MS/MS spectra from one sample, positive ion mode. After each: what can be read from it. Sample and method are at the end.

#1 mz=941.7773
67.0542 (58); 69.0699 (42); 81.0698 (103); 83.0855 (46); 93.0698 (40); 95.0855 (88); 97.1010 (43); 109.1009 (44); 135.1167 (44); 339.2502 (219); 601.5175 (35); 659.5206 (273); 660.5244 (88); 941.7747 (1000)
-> Ion formula probably C57H106NaO8+. Retention 11.8 min.
Peak assignments: 67.0542: C5H7+ | 69.0699: C5H9+ | 81.0698: C6H9+ | 83.0855: C6H11+ | 93.0698: C7H9+ | 95.0855: C7H11+ | 97.1010: C7H13+ | 109.1009: C8H13+ | 135.1167: C10H15+ | 339.2502: C18H36NaO4+ | 659.5206: C39H72NaO6+ | 941.7747: C57H106NaO8+ (precursor)

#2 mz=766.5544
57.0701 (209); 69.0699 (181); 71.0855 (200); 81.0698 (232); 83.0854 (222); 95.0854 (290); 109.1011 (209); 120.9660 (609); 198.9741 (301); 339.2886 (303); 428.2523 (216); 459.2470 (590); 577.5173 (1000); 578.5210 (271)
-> Fragments with one fitting formula: 109.1011 C8H13+, 95.0854 C7H11+, 83.0854 C6H11+, 81.0698 C6H9+, 71.0855 C5H11+, 69.0699 C5H9+, 57.0701 C4H9+. No confident formula. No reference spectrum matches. Retention 12.0 min.

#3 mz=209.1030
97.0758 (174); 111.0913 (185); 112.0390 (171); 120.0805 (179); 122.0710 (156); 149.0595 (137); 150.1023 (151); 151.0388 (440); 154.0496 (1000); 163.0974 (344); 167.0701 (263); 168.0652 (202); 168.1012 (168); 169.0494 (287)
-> Ion formula probably C9H13N4O2+. This scan alone may not settle the call. Retention 11.4 min.

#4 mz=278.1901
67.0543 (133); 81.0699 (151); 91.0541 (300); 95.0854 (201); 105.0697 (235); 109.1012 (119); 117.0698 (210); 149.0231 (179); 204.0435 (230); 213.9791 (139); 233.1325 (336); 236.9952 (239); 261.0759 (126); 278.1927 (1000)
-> Mass differences fit C2H7N to 233.1325. Fragments with one fitting formula: 117.0698 C9H9+, 105.0697 C8H9+, 95.0854 C7H11+, 91.0541 C7H7+, 81.0699 C6H9+, 67.0543 C5H7+. No confident formula. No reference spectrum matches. Retention 12.3 min.

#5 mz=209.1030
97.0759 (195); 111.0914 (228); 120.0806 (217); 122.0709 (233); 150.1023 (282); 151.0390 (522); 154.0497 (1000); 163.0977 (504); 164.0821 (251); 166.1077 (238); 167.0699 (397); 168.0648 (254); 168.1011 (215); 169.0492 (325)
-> Ion formula probably C9H13N4O2+. This scan alone may not settle the call. Estimated probability 0.76. Retention 10.8 min.
Peak assignments: 97.0759: C5H9N2+ loss of C4H4N2O2 | 111.0914: C6H11N2+ loss of C3H2N2O2 | 120.0806: C8H10N+ loss of CH3N3O2 | 122.0709: C6H8N3+ loss of C3H5NO2 | 150.1023: C8H12N3+ loss of CHNO2 | 163.0977: C8H11N4+ loss of CH2O2 | 164.0821: C8H10N3O+ loss of CH3NO | 168.0648: C6H8N4O2+• | 168.1011: C7H12N4O+•

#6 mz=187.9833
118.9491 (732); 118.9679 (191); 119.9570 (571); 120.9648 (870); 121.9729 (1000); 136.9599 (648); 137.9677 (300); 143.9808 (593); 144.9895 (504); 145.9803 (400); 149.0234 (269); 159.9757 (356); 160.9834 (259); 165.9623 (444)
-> Likely inorganic or metal-containing ion. Estimated probability 0.80. Retention 12.1 min.

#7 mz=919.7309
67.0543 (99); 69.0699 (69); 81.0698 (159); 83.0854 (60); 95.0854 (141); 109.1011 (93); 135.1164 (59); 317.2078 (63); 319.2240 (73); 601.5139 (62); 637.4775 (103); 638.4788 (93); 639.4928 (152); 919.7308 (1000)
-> Ion C57H100NaO7+, likely [M+Na]+ of C57H100O7; structure open. Estimated probability 0.75. Retention 10.4 min.
Peak assignments: 67.0543: C5H7+ | 69.0699: C5H9+ | 81.0698: C6H9+ | 83.0854: C6H11+ | 95.0854: C7H11+ | 109.1011: C8H13+ | 135.1164: C10H15+ | 317.2078: C18H30NaO3+ | 319.2240: C18H32NaO3+ | 601.5139: C37H70NaO4+ | 637.4775: C39H66NaO5+ | 919.7308: C57H100NaO7+ (precursor)

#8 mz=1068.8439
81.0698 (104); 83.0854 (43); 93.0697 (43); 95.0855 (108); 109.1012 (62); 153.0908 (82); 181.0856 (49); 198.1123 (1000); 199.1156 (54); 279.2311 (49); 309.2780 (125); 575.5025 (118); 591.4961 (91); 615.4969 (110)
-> Fragments with one fitting formula: 109.1012 C8H13+, 95.0855 C7H11+, 81.0698 C6H9+. No confident formula. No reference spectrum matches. Retention 10.9 min.

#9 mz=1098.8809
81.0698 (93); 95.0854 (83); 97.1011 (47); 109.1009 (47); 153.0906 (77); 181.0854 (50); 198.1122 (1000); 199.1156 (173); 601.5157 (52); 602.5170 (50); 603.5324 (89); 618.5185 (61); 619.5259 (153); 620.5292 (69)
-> Fragments with one fitting formula: 95.0854 C7H11+, 81.0698 C6H9+. No confident formula. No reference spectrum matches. Retention 10.3 min.

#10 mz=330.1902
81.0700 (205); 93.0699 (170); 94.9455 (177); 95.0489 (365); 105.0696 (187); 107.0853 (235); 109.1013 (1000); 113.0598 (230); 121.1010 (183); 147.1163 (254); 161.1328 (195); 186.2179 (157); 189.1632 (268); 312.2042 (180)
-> Formula candidates: C16H28NO6+ 0.75. Assuming C16H28NO6+: assigned ions: 189.1632 C14H21+, 161.1328 C12H17+, 147.1163 C11H15+, 121.1010 C9H13+, 113.0598 C6H9O2+, 109.1013 C8H13+, 107.0853 C8H11+, 105.0696 C8H9+, 95.0489 C6H7O+, 93.0699 C7H9+, 81.0700 C6H9+. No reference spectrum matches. Retention 11.9 min.

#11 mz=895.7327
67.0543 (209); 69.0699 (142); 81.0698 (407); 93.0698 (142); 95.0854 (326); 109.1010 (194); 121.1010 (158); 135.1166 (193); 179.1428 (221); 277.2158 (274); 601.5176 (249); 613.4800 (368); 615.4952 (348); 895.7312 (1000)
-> Ion formula probably C55H100NaO7+. Retention 10.2 min.
Peak assignments: 67.0543: C5H7+ | 69.0699: C5H9+ | 81.0698: C6H9+ | 93.0698: C7H9+ | 95.0854: C7H11+ | 109.1010: C8H13+ | 121.1010: C9H13+ | 135.1166: C10H15+ | 179.1428: C12H19O+ | 277.2158: C18H29O2+ | 615.4952: C37H68NaO5+ | 895.7312: C55H100NaO7+ (precursor)

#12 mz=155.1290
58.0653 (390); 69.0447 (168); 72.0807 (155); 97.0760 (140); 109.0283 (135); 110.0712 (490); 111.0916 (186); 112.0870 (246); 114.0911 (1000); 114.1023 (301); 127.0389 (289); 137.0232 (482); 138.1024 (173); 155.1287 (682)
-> Ion formula C7H15N4+; adduct and structure open. Estimated probability 0.93. Retention 10.2 min.
Peak assignments: 58.0653: C3H8N+ loss of C4H7N3 | 69.0447: C3H5N2+ loss of C4H10N2 | 72.0807: C4H10N+ loss of C3H5N3 | 97.0760: C5H9N2+ loss of C2H6N2 | 110.0712: C5H8N3+ loss of C2H7N | 111.0916: C6H11N2+ loss of CH4N2 | 112.0870: C5H10N3+ loss of C2H5N | 114.1023: C5H12N3+ loss of C2H3N | 138.1024: C7H12N3+ loss of NH3 | 155.1287: C7H15N4+ (precursor)

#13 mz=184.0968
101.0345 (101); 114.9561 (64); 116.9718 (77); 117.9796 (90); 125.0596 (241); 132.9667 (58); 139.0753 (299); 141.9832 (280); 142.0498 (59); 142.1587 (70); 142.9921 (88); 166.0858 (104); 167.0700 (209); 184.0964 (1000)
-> Ion formula C9H14NO3+; adduct and structure open. Retention 10.5 min.

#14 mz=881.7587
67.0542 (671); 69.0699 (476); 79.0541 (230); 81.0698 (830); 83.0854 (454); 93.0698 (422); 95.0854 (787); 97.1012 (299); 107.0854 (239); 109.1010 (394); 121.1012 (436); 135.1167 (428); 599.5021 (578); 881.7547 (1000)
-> Ion formula probably C53H102NO8+. Retention 11.9 min.

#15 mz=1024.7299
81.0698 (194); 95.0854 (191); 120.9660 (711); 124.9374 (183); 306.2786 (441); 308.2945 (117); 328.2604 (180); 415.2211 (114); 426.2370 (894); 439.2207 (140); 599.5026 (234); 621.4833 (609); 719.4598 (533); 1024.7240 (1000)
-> Fragments with one fitting formula: 95.0854 C7H11+, 81.0698 C6H9+. No confident formula. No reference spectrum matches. Retention 12.1 min.

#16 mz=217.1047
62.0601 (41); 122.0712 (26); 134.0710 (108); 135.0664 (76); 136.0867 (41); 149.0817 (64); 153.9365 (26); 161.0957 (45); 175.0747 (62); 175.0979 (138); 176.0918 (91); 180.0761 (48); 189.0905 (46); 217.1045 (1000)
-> Fragments with one fitting formula: 149.0817 C7H9N4+, 136.0867 C7H10N3+, 135.0664 C6H7N4+, 134.0710 C7H8N3+, 122.0712 C6H8N3+, 62.0601 C2H8NO+. No confident formula. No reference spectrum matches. Retention 10.1 min.

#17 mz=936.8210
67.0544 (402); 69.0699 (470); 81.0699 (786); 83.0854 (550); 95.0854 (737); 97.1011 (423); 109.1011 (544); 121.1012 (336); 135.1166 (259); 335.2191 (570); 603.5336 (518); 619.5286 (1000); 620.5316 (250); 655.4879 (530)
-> Ion formula probably C57H110NO8+. Retention 11.8 min.
Peak assignments: 67.0544: C5H7+ | 69.0699: C5H9+ | 81.0699: C6H9+ | 83.0854: C6H11+ | 95.0854: C7H11+ | 97.1011: C7H13+ | 109.1011: C8H13+ | 121.1012: C9H13+ | 135.1166: C10H15+ | 603.5336: C39H71O4+ | 619.5286: C39H71O5+

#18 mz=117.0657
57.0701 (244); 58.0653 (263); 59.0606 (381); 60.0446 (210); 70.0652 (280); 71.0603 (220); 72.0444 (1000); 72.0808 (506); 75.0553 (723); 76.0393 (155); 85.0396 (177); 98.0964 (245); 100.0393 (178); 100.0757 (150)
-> Ion C4H9N2O2+, likely [M+H]+ of C4H8N2O2; structure open. Estimated probability 0.90. Retention 10.6 min.
Possible structures for C4H8N2O2 [M+H]+ (probability): CC(=O)NNC(C)=O: 0.11 | N-Acetylglycinamide, CC(=O)NCC(N)=O: 0.04 | none of these: 0.85
Peak assignments: 58.0653: C3H8N+ loss of CHNO2 | 59.0606: C2H7N2+ loss of C2H2O2 | 60.0446: C2H6NO+ loss of C2H3NO | 71.0603: C3H7N2+ loss of CH2O2 | 72.0444: C3H6NO+ loss of CH3NO | 75.0553: C2H7N2O+ loss of C2H2O | 76.0393: C2H6NO2+ loss of C2H3N | 85.0396: C3H5N2O+ loss of CH4O | 100.0393: C4H6NO2+ loss of NH3

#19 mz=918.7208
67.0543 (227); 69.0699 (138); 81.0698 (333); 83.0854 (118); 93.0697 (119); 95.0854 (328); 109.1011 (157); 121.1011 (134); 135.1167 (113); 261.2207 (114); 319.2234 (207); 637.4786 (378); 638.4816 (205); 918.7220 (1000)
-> Ion formula probably C57H98NaO7+. Retention 9.6 min.

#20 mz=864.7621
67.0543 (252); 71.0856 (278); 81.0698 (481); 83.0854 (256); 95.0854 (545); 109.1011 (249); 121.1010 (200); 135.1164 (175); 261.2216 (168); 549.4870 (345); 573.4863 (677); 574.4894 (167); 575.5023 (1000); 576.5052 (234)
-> Ion formula probably C53H102NO7+. Retention 10.8 min.
Peak assignments: 67.0543: C5H7+ | 71.0856: C5H11+ | 81.0698: C6H9+ | 83.0854: C6H11+ | 95.0854: C7H11+ | 109.1011: C8H13+ | 121.1010: C9H13+ | 135.1164: C10H15+ | 261.2216: C18H29O+ | 549.4870: C35H65O4+ | 575.5023: C37H67O4+

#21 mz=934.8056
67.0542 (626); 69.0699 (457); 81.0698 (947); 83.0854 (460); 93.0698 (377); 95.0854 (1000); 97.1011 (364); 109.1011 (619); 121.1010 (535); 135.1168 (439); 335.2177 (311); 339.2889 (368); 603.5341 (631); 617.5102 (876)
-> Ion formula probably C57H108NO8+. Another ion of the same compound would help confirm this. Estimated probability 0.67. Retention 10.1 min.
Peak assignments: 67.0542: C5H7+ | 69.0699: C5H9+ | 81.0698: C6H9+ | 83.0854: C6H11+ | 93.0698: C7H9+ | 95.0854: C7H11+ | 97.1011: C7H13+ | 109.1011: C8H13+ | 121.1010: C9H13+ | 135.1168: C10H15+ | 339.2889: C21H39O3+ | 603.5341: C39H71O4+

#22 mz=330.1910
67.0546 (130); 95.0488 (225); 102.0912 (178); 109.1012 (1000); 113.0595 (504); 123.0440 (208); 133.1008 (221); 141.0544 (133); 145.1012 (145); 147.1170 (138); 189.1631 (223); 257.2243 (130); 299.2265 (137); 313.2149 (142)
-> Formula candidates: C16H28NO6+ 0.59. Assuming C16H28NO6+: fragment formulas: 189.1631 C14H21+, 147.1170 C11H15+, 145.1012 C11H13+, 141.0544 C7H9O3+, 133.1008 C10H13+, 123.0440 C7H7O2+, 113.0595 C6H9O2+, 109.1012 C8H13+, 95.0488 C6H7O+, 67.0546 C5H7+. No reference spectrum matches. Retention 10.8 min.

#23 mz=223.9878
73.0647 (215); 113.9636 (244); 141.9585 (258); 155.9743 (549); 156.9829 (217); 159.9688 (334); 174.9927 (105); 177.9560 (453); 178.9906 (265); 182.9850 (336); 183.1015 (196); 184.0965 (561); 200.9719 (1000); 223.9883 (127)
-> Likely inorganic or metal-containing ion. This scan alone may not settle the call. Estimated probability 0.78. Retention 9.9 min.

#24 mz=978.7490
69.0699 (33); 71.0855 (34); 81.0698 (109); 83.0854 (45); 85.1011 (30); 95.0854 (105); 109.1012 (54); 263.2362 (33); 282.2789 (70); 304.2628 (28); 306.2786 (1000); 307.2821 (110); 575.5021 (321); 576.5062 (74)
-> Fragments with one fitting formula: 109.1012 C8H13+, 95.0854 C7H11+, 81.0698 C6H9+. No confident formula. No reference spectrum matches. Retention 9.8 min.

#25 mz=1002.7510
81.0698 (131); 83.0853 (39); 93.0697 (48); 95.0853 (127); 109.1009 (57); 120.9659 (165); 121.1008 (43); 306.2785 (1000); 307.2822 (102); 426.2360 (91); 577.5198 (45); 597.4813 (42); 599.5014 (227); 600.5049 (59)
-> Fragments with one fitting formula: 109.1009 C8H13+, 95.0853 C7H11+, 81.0698 C6H9+. No confident formula. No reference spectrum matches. Retention 11.0 min.

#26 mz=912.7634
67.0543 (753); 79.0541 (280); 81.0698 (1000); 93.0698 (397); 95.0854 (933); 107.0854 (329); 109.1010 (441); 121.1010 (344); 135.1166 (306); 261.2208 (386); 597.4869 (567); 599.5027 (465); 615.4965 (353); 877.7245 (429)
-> Ion formula probably C57H102NO7+. Retention 10.0 min.
Peak assignments: 67.0543: C5H7+ | 79.0541: C6H7+ | 81.0698: C6H9+ | 93.0698: C7H9+ | 95.0854: C7H11+ | 107.0854: C8H11+ | 109.1010: C8H13+ | 121.1010: C9H13+ | 135.1166: C10H15+ | 261.2208: C18H29O+ | 597.4869: C39H65O4+ | 599.5027: C39H67O4+ | 615.4965: C39H67O5+ | 877.7245: C57H97O6+ loss of H2O + NH3

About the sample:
Instrument: Q Exactive
This injection: method: C18 reverse phase, positive ESI, Q Exactive; extract: ethyl acetate; run type: standard
Dataset: Chemical and Genetic Fungal Diversity
Accession: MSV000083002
